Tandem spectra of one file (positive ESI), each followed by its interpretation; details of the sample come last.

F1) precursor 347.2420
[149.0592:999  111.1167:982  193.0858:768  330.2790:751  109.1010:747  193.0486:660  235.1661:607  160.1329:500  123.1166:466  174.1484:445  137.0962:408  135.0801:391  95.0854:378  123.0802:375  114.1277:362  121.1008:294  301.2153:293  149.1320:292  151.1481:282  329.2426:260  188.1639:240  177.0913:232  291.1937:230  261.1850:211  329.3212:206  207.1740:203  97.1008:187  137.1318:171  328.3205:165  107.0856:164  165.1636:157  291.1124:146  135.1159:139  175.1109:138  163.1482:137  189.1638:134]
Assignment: Fragments with one fitting formula: 165.1636 C12H21+, 163.1482 C12H19+, 151.1481 C11H19+, 149.1320 C11H17+, 137.1318 C10H17+, 137.0962 C9H13O+, 135.1159 C10H15+, 123.1166 C9H15+, 121.1008 C9H13+, 114.1277 C7H16N+, 111.1167 C8H15+, 109.1010 C8H13+, 107.0856 C8H11+, 97.1008 C7H13+, 95.0854 C7H11+. No confident formula. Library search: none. Elutes at 20.2 min.

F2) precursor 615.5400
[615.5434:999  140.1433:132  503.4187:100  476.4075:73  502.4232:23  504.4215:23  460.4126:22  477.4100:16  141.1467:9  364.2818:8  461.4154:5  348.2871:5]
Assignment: Likely inorganic or metal-containing ion. This scan alone may not settle the call. Confidence 0.78. Elutes at 19.8 min.

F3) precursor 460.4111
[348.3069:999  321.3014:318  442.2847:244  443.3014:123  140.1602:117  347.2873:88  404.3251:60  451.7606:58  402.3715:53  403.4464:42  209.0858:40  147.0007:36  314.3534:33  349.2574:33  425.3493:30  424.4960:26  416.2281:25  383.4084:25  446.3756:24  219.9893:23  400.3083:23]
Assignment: Best ion formula, uncertain: C30H54NO2+. This scan alone may not settle the call. Much of the strong signal is not assigned to this ion. Elutes at 20.0 min.

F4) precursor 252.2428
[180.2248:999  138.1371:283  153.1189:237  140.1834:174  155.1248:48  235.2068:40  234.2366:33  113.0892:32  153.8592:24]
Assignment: Ion formula C15H30N3+; adduct and structure open. This scan alone may not settle the call. Much of the strong signal is not assigned to this ion. Elutes at 19.9 min.

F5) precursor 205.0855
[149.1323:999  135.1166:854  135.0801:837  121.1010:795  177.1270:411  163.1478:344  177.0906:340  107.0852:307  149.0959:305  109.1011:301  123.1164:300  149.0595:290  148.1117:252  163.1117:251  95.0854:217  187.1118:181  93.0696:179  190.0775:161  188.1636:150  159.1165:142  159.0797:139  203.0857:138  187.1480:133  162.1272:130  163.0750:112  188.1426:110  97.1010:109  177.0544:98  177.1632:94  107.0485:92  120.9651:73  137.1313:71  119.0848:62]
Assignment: Ion formula C12H13O3+; adduct and structure open. Elutes at 20.0 min.

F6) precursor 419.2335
[307.1081:999[C16H20O4P+]  363.1705:897[C20H28O4P+ (C4H8 lost)]  251.0458:317[C12H12O4P+]  265.2516:30  123.0796:27  109.1008:27  149.0596:21]
Assignment: Tentatively CC(C)(C)c1ccc(OP(=O)(O)Oc2ccccc2C(C)(C)C)c(C(C)(C)C)c1 or a related isomer (C24H35O4P, [M+H]+). Likely class: Organic phosphoric acids and derivatives. Confidence 0.50. Elutes at 19.7 min.
Possible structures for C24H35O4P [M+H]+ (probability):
  CC(C)(C)c1ccc(OP(=O)(O)Oc2ccccc2C(C)(C)C)c(C(C)(C)C)c1 11%
  CC(C)(C)c1ccc(OP(=O)(O)Oc2ccc(C(C)(C)C)cc2C(C)(C)C)cc1 (in silico) 5%
  none of these 84%

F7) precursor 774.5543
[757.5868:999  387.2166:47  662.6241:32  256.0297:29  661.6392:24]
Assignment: Ion formula C38H80NO14+; adduct and structure open. This scan alone may not settle the call. Much of the strong signal is not assigned to this ion. Elutes at 19.7 min.

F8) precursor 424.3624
[133.0854:999  239.1481:354[C10H23O6+]  252.2675:256  177.1115:215  407.3360:118[C22H47O6+ (NH3 lost)]  270.2783:104  195.1217:92[C8H19O5+]  151.0958:78[C6H15O4+]  257.2469:69  326.2678:66[C19H36NO3+ (C3H14O3 lost)]  111.1165:64[C8H15+]  97.1010:60[C7H13+]  149.0593:48  406.2662:43  123.1162:35  150.0619:32  140.1427:31  109.1020:28  117.0902:28  350.2449:27  363.3099:26  322.1751:24  95.0847:24  213.2195:22  113.1319:22  140.1066:21  103.0386:21  169.1935:21  99.1163:20]
Assignment: [M+NH4]+ of C22H46O6; probably Laureth-5, CCCCCCCCCCCCOCCOCCOCCOCCOCCO or a near isomer. Likely class: Organooxygen compounds. Confidence 0.76. Elutes at 20.2 min.
Possible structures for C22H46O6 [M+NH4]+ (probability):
  Laureth-5, CCCCCCCCCCCCOCCOCCOCCOCCOCCO 76%
  none of these 24%

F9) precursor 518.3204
[459.2468:999[C21H41NaO7P+ (C3H9N lost)]  104.1068:571[C5H14NO+]  518.3201:100[C24H50NNaO7P+ precursor]  146.9814:77[C2H5NaO4P+]  313.2728:46[C19H37O3+]]
Assignment: Likely the lipid LPC 16:0 (C24H50NO7P, [M+Na]+). Confidence 0.73. Elutes at 19.8 min.

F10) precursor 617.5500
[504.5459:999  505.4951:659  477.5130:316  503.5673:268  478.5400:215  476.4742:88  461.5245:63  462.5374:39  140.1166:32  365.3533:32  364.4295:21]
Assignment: Likely inorganic or metal-containing ion. This scan alone may not settle the call. Confidence 0.77. Elutes at 19.9 min.

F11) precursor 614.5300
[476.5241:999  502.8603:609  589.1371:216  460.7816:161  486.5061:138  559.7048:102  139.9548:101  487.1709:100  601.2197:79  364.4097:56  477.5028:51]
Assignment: Likely inorganic or metal-containing ion. This scan alone may not settle the call. Confidence 0.78. Elutes at 20.0 min.

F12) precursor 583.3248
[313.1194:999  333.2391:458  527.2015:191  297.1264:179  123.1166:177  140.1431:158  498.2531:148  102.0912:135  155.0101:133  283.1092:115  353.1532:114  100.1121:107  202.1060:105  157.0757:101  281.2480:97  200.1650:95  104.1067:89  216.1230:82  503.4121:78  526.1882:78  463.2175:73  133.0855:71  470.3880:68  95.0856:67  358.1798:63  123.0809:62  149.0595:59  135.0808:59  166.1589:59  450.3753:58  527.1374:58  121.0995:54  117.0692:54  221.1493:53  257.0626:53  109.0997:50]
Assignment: Fragments with one fitting formula: 166.1589 C11H20N+, 157.0757 C10H9N2+, 140.1431 C9H18N+, 135.0808 C9H11O+, 123.1166 C9H15+, 123.0809 C8H11O+, 117.0692 C9H9+, 104.1067 C5H14NO+, 100.1121 C6H14N+, 95.0856 C7H11+. No confident formula. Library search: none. Elutes at 19.8 min.

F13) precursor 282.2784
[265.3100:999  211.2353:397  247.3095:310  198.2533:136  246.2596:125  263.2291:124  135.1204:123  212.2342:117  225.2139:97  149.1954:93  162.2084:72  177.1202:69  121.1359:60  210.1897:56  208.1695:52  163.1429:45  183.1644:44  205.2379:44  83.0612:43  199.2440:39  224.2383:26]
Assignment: Best ion formula, uncertain: C18H36NO+. Much of the strong signal is not assigned to this ion. Elutes at 20.2 min.

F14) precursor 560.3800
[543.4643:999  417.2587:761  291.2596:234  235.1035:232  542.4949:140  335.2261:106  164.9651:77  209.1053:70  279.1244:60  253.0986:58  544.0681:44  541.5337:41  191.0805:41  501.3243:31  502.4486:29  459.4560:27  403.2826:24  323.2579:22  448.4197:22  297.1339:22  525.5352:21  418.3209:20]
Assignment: Best ion formula, uncertain: C29H54NO9+. This scan alone may not settle the call. Much of the strong signal is not assigned to this ion. Elutes at 19.7 min.

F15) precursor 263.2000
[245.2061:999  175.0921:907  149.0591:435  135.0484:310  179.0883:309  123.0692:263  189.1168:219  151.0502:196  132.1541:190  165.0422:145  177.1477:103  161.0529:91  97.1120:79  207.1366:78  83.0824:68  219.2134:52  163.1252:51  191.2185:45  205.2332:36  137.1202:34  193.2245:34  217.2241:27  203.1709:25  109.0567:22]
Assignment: Ion formula C17H27O2+; adduct and structure open. This scan alone may not settle the call. Much of the strong signal is not assigned to this ion. Elutes at 20.0 min.

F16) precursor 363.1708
[251.0463:999[C12H12O4P+]  307.1086:999[C16H20O4P+ (C4H8 lost)]  363.1711:275[C20H28O4P+ precursor]]
Assignment: Ion C20H28O4P+, likely [M+H]+ of C20H27O4P; structure open. Likely class: Organic phosphoric acids and derivatives. Confidence 0.72. Elutes at 19.7 min.
Possible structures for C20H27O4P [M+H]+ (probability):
  bis(4-tert-butylphenyl) hydrogen phosphate, CC(C)(C)c1ccc(OP(=O)(O)Oc2ccc(C(C)(C)C)cc2)cc1 28%
  bis(2-tert-butylphenyl) hydrogen phosphate, CC(C)(C)c1ccccc1OP(=O)(O)Oc1ccccc1C(C)(C)C 8%
  none of these 64%

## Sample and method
Sample origin: Homo sapiens
Acquired on: LTQ Orbitrap Velos
Preparation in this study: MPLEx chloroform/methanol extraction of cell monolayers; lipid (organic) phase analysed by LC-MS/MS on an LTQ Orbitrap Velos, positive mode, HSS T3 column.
Sample metadata: method: lipidomics LC-MS/MS positive mode, HSS T3 column, LTQ Orbitrap Velos; treatment: mock infection; material: primary human airway epithelial cells; time: 48 h
Dataset: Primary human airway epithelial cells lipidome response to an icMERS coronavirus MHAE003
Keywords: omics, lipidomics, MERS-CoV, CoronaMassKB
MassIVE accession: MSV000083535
